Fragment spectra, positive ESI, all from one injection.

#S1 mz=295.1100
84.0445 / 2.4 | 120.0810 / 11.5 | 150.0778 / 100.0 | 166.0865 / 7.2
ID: Low-mass fragments fit 150.0778 C6H8N5+, 120.0810 C8H10N+. Eluted at 180 s.

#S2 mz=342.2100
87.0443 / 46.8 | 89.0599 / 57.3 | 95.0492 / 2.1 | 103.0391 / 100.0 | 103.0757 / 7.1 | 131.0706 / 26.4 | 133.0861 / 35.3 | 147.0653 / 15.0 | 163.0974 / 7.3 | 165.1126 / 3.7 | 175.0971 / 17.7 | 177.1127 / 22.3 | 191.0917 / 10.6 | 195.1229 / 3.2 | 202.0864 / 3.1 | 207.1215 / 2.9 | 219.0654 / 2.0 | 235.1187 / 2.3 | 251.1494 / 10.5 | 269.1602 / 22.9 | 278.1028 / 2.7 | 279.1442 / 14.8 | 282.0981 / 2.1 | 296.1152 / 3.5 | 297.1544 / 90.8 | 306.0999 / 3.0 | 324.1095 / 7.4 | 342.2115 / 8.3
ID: Low-mass fragments fit 133.0861 C6H13O3+, 131.0706 C6H11O3+, 103.0757 C5H11O2+, 103.0391 C4H7O3+, 89.0599 C4H9O2+, 87.0443 C4H7O2+. Eluted at 177 s.

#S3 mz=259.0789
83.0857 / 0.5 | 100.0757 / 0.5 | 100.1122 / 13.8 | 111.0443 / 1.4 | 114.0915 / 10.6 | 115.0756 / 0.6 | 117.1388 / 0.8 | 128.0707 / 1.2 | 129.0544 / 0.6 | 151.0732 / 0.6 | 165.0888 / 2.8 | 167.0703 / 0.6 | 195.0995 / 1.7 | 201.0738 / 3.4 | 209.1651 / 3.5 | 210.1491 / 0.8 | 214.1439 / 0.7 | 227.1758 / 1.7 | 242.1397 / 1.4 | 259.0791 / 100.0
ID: The ion is C9H16NaO7+. This ion alone may not settle the call. Eluted at 176 s.

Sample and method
Source: Pseudo-nitzschia subpacifica
MS platform: Q-Exactive
Study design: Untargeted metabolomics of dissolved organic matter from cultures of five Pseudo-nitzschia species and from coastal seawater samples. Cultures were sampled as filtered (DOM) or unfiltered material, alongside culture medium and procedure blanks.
Material: culture dissolved organic matter
Extract: unfiltered
Data set: Pseudonitzschia Metabolomes
MassIVE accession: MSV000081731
